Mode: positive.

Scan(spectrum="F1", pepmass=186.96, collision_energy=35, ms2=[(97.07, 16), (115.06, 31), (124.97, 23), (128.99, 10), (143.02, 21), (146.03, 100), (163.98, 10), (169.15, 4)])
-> Likely inorganic or metal-containing ion. This scan alone may not settle the call. Estimated probability 0.78. Retention time: 1204 s.

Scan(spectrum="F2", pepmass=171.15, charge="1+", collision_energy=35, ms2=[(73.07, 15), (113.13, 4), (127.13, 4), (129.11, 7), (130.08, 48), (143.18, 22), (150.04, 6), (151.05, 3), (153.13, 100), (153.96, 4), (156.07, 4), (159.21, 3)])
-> Best ion formula, uncertain: C9H19N2O+. This scan alone may not settle the call. Retention time: 1202 s.

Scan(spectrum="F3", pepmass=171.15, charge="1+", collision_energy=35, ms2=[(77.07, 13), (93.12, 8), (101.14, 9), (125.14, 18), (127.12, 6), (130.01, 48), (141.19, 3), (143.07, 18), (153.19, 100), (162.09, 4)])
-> Best ion formula, uncertain: C9H19N2O+. This scan alone may not settle the call. Retention time: 1205 s.

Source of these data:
Listed for the study as a whole: Physcomitrium patens, blank sample
Acquired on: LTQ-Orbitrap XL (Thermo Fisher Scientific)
Run details: treatment: control; strain: Gransden; organism: Physcomitrium patens; tissue: gametophore
Project: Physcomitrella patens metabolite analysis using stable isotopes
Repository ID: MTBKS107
